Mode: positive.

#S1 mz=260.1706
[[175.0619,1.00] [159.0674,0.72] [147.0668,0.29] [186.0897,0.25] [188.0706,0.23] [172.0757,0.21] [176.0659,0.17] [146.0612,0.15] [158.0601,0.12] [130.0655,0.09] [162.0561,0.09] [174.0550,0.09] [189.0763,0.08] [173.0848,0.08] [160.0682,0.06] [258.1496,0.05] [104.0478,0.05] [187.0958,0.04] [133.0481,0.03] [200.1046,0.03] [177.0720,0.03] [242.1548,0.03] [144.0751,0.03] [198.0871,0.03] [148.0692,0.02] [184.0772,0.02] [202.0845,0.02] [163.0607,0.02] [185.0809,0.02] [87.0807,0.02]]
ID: Likely calcium adduct ion: CaC15H26N+. tR 225 s.

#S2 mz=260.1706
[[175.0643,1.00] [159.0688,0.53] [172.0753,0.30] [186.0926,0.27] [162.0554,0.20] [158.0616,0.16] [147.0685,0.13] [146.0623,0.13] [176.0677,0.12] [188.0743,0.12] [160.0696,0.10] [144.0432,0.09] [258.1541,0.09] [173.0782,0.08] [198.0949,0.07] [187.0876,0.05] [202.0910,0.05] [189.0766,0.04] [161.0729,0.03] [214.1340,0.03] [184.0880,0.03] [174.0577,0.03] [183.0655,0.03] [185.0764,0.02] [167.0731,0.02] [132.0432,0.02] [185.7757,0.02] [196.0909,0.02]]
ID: Likely calcium adduct ion: CaC15H26N+. tR 222 s.

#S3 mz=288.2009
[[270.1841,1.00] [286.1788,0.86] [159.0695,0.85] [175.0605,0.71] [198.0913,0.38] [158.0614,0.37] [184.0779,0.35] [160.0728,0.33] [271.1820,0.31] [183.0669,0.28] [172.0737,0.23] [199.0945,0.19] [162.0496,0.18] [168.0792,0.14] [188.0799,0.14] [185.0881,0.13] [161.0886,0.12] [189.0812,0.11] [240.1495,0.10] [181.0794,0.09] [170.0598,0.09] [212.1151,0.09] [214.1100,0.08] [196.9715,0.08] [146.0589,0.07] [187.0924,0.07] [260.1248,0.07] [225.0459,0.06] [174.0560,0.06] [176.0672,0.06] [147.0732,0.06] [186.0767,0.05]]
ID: Best ion formula, uncertain: C18H26NO2+. tR 233 s.

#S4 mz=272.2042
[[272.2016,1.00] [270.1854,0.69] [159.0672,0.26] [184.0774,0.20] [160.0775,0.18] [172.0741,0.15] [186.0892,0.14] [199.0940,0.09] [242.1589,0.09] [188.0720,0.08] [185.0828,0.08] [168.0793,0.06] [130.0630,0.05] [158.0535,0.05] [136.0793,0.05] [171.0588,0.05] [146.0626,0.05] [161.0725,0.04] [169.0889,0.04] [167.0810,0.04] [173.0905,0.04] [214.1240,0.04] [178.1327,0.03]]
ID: Best ion formula, uncertain: C18H26NO+. A better scan would help confirm this. tR 225 s.

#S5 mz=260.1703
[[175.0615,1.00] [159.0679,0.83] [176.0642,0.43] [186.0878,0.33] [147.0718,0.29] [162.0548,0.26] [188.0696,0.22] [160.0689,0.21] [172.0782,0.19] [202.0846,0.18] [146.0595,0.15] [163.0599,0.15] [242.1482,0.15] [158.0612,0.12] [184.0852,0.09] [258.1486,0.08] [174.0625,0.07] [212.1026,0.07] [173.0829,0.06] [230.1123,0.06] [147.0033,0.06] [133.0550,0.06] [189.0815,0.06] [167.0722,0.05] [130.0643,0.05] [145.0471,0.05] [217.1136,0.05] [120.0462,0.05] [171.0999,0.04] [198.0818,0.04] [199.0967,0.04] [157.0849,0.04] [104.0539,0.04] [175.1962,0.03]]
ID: Likely calcium adduct ion: CaC15H26N+. tR 214 s.

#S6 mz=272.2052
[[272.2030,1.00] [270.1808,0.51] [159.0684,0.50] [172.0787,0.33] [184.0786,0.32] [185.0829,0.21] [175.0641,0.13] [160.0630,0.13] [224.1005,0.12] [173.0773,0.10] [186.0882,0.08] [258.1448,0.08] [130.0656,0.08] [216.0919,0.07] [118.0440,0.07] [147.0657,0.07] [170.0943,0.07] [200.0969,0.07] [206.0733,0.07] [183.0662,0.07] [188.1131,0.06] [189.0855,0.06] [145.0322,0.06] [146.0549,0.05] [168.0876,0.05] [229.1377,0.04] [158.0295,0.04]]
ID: Likely calcium adduct ion: CaC14H32O2+. tR 221 s.

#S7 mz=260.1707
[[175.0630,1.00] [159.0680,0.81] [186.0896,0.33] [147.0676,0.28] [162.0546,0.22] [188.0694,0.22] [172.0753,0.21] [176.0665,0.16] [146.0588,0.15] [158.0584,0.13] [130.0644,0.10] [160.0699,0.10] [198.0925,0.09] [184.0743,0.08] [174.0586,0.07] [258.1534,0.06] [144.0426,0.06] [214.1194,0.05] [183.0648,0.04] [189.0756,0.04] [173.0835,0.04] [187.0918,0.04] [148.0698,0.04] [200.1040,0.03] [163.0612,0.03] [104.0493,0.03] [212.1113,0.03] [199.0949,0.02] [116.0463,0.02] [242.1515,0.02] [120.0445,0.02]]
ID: Likely calcium adduct ion: CaC15H26N+. tR 233 s.

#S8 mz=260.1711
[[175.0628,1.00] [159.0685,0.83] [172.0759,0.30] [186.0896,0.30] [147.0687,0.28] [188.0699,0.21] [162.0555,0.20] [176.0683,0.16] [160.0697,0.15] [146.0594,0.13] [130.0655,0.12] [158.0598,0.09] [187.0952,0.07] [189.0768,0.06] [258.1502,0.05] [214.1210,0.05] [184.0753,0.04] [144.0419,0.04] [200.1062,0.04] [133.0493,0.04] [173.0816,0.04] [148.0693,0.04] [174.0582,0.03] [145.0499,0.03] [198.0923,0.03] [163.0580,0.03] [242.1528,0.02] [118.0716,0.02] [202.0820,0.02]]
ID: Likely calcium adduct ion: CaC15H26N+. tR 231 s.

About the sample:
Sample origin: Pseudomonas aeruginosa
Mass spectrometer: microTOF LC
Study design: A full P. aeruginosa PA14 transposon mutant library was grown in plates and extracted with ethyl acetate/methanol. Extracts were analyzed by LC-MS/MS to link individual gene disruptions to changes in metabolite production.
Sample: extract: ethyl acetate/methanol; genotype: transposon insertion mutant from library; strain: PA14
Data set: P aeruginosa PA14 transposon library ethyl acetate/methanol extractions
